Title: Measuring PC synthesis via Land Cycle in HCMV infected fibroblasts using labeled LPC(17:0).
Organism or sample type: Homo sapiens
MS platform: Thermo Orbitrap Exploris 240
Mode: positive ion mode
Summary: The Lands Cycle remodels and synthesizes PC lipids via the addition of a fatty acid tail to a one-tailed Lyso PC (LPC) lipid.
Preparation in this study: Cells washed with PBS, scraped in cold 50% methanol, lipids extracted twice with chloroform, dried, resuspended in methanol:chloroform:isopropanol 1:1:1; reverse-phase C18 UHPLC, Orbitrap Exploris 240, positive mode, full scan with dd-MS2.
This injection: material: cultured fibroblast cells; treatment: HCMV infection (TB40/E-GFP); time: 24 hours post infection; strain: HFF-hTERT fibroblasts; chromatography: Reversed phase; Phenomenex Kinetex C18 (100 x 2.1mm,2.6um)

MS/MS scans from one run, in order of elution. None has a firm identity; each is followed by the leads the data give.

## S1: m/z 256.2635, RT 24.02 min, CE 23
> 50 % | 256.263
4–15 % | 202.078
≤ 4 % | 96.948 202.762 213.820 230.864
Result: Best ion formula, uncertain: C16H34NO+. This ion alone may not settle the call.

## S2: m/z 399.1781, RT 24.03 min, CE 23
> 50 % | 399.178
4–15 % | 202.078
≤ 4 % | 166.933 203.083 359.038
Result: Best ion formula, uncertain: C21H28NaO6+.

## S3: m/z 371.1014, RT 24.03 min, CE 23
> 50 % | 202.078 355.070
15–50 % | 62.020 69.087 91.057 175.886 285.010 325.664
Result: Likely siloxane background ion. A better scan would help confirm this.

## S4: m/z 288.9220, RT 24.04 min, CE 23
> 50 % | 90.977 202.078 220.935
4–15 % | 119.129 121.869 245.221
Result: Likely inorganic or metal-containing ion. A better scan would help confirm this.

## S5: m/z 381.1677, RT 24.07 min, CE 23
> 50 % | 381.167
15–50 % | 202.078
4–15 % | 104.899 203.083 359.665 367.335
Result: No annotation.

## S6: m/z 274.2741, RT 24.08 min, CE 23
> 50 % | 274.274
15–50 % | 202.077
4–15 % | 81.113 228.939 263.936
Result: Best ion formula, uncertain: C16H36NO2+.

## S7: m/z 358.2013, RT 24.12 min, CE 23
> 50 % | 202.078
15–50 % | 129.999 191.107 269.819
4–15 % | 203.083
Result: Best ion formula, uncertain: C21H28NO4+. A better scan would help confirm this. Some main peaks are unassigned, so the spectrum may be mixed.

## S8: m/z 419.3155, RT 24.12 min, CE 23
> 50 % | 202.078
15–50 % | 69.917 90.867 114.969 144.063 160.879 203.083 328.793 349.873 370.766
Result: Best ion formula, uncertain: C26H43O4+. Some main peaks are unassigned, so the spectrum may be mixed. The spectrum may be mixed.

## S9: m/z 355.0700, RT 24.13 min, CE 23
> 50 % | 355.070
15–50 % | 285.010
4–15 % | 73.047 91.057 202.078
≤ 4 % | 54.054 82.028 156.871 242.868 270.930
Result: Likely siloxane background ion.

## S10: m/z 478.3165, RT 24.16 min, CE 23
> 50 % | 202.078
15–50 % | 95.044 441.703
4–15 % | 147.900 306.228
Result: Best ion formula, uncertain: C27H44NO6+.
Assigned peaks: 306.228 = C15H32NO5+

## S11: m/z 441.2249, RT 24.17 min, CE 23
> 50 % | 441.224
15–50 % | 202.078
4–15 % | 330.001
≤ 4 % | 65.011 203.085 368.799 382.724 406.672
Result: Best ion formula, uncertain: C24H34NaO6+. A better scan would help confirm this.
Assigned peaks: 441.224 = precursor | 203.085 = C16H11+
Structure candidates for C24H34O6 [M+Na]+, most likely first: COCC(Cc1ccc(OC)c(OC)c1)C(COC)Cc1ccc(OC)c(OC)c1 (0.24) | something else (0.76)

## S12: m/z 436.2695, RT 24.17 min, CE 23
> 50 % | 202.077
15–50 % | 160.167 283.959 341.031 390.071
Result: Best ion formula, uncertain: C24H38NO6+.

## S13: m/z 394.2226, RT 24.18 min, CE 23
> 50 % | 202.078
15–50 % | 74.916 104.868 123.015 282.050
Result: Tentative formulas, best first: C21H32NO6+, score 0.25.

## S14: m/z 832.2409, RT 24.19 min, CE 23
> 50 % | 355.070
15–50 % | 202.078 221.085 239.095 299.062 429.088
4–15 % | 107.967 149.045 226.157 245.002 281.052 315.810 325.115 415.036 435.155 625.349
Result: Likely siloxane background ion.

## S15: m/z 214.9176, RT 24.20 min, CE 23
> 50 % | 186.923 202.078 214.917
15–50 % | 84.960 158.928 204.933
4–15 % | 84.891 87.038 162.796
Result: Likely inorganic or metal-containing ion. A better scan would help confirm this.

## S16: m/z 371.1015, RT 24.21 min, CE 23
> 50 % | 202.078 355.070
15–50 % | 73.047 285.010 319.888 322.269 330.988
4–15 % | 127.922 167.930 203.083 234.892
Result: Likely siloxane background ion. A better scan would help confirm this.

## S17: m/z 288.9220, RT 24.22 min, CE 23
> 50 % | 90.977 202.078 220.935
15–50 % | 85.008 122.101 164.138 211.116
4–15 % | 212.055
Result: Likely inorganic or metal-containing ion. A better scan would help confirm this.

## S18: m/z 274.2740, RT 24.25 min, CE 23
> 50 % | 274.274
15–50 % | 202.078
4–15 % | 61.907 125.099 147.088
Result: Best ion formula, uncertain: C16H36NO2+.

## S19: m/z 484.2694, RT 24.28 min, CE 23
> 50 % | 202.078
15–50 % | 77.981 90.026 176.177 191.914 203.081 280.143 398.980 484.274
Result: Tentative formulas, best first: C20H44N3O6P2+, score 0.33.
